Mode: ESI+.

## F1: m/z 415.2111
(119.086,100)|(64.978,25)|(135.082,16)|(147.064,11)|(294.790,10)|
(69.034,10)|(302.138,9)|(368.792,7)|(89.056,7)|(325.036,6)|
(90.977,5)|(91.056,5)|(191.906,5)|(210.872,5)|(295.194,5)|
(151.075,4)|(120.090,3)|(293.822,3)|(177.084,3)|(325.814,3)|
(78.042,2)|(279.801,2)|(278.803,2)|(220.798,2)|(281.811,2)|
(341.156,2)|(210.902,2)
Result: Ion C24H31O6+, likely [M+H]+ of C24H30O6; structure open. Estimated probability 0.77.
Peaks: 151.075 = C9H11O2+; 147.064 = C6H11O4+; 119.086 = C9H11+; 69.034 = C4H5O+
Candidates, with the chance of each: 14% Dimethyldibenzylidene sorbitol, Cc1ccc(C2OC3COC(c4ccc(C)c(C)c4)OC3C(C(O)CO)O2)cc1C as [M+H]+; 11% Schizandrin, COc1cc2c(c(OC)c1OC)-c1c(cc(OC)c(OC)c1OC)CC(C)(O)C(C)C2 as [M+H-H2O]+; 10% CCc1ccc(C2OC3COC(c4ccc(CC)cc4)OC3C(C(O)CO)O2)cc1 as [M+H]+; 65% something else

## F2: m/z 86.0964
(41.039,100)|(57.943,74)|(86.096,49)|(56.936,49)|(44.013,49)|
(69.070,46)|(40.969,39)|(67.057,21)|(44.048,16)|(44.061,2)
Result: Ion formula C5H12N+; adduct and structure open. Some main peaks are unassigned, so the spectrum may be mixed.

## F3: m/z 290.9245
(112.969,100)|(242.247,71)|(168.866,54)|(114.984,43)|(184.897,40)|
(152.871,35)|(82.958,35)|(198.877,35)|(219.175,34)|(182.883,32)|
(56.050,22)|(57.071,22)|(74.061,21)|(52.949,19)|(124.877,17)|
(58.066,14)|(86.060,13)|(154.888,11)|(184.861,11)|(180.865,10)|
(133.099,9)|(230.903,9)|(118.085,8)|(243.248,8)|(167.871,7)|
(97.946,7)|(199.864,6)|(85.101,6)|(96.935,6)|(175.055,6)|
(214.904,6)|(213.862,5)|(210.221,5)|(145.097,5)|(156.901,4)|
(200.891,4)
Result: By mass alone: 86.060 C4H8NO+, 85.101 C6H13+, 74.061 C3H8NO+, 56.050 C3H6N+.

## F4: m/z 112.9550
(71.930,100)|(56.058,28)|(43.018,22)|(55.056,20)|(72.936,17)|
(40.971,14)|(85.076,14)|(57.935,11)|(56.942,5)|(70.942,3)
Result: Likely inorganic or metal-containing ion. Estimated probability 0.80.

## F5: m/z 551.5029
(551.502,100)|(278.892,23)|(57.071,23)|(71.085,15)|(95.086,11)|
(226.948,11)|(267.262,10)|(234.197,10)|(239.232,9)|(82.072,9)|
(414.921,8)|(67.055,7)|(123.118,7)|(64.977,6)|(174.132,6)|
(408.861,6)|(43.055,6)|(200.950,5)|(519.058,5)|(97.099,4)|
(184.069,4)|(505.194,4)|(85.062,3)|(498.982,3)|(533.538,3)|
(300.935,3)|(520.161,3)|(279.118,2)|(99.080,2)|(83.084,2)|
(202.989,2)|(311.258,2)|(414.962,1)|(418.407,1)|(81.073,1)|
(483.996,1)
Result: Tentative composition C35H67O4+.

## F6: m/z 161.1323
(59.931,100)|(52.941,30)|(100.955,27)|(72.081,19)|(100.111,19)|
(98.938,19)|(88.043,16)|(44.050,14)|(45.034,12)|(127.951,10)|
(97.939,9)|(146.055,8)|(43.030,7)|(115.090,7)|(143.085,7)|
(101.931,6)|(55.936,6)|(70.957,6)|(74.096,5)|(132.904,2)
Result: No annotation.

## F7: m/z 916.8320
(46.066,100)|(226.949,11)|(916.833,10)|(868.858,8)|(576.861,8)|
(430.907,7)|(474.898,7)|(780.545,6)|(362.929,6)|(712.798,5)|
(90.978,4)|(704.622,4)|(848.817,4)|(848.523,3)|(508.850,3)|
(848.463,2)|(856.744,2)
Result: Tentative composition C58H110NO6+. Estimated probability 0.61.

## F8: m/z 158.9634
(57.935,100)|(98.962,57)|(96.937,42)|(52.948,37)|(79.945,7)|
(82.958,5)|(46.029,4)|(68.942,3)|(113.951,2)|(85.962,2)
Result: Likely inorganic or metal-containing ion. Estimated probability 0.80.

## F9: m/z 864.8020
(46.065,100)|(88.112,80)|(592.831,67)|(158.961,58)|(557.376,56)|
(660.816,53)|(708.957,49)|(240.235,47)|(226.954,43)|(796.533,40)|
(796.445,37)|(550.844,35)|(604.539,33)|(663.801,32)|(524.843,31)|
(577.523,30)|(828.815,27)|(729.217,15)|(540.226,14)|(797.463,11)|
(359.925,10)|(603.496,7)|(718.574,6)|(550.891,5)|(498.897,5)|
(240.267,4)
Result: Tentative composition C54H106NO6+. Some main peaks are unassigned, so the spectrum may be mixed.

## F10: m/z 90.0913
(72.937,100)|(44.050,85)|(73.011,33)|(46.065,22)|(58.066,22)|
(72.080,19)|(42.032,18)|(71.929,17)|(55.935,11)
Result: Tentative composition C4H12NO+. This spectrum alone may not be enough to confirm it. Some main peaks are unassigned, so the spectrum may be mixed.

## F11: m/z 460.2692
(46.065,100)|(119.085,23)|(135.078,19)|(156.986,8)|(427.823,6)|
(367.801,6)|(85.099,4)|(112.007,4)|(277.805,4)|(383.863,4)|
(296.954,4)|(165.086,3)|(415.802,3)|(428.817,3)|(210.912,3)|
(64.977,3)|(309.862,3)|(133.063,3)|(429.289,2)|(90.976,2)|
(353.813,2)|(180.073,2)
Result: By mass alone: 119.085 C9H11+, 46.065 C2H8N+.

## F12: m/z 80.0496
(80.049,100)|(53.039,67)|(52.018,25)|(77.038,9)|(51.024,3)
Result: Tentatively Pyridine, c1ccncc1 or a related isomer (C5H5N, [M+H]+). Estimated probability 0.66.
Peaks: 80.049 = C5H6N+ precursor; 53.039 = C4H5+ (loss of HCN); 52.018 = C3H2N+ (loss of C2H4)
Candidates for C5H5N [M+H]+, with the chance of each: 36% Pyridine, c1ccncc1; 9% 2-ethenylazete, C=CC1=CC=N1; 5% azafulvene, C=C1C=CC=N1; 50% something else

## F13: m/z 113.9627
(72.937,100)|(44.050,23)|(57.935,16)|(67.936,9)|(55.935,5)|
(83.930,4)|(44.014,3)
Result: Likely inorganic or metal-containing ion. Estimated probability 0.80.

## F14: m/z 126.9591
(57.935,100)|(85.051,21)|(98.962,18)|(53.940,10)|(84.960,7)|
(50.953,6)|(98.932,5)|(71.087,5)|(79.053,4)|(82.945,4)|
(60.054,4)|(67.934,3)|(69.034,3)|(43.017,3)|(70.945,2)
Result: Likely inorganic or metal-containing ion. Estimated probability 0.80.

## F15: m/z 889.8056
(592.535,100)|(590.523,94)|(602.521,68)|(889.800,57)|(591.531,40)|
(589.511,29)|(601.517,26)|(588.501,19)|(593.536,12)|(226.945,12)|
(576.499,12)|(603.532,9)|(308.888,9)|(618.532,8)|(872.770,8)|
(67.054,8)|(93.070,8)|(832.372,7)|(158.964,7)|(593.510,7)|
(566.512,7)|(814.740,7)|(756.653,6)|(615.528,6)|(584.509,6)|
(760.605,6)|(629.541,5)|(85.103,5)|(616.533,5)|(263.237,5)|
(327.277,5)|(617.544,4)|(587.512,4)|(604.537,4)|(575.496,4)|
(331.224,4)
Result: By mass alone: 93.070 C7H9+, 67.054 C5H7+.

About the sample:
Source: Homo sapiens
Acquired on: 6545 Q-TOF LC/MS
Title: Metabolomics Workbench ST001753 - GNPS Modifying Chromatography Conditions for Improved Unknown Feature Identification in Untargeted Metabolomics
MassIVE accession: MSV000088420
